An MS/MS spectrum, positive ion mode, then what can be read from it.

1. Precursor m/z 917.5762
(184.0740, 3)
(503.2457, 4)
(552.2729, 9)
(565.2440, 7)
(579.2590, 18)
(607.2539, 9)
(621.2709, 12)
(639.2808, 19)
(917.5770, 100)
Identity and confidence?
Likely formula C56H76N4O7 ([M+H]+, ion C56H77N4O7+). A better scan would help confirm this. (p = 0.74). RT = 1229 s.
Peaks:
  565.2440: C33H33N4O5+
  579.2590: C34H35N4O5+
  607.2539: C35H35N4O6+
  621.2709: C36H37N4O6+
  639.2808: C36H39N4O7+
  917.5770: C56H77N4O7+ precursor
Chance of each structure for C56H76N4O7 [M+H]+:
  29% C=Cc1c(C)c2cc3nc(c4c5nc(cc6[nH]c(cc1[nH]2)c(C)c6CC)C(C)=C5C(=O)OC4(OC)C(=O)OC)C(CCC(=O)OCC=C(C)CCCC(C)CCCC(C)CCCC(C)C)C3C
  20% C=Cc1c2[nH]c(c1C)C=C1N=C(C(=C(O)C(=O)OC)C3=NC(=CC4=NC(=C2)C(C)=C4CC)C(C)=C3C(=O)OC)C(CCC(=O)OCC=C(C)CCCC(C)CCCC(C)CCCC(C)C)C1C
  51% something else

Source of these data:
Organism: Orbicella faveolata
Acquired on: impact II
Preparation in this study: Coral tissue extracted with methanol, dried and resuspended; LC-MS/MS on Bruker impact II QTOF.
This injection: setting: Sand; time: Summer; health: SCTLD present; material: coral tissue extract
Title: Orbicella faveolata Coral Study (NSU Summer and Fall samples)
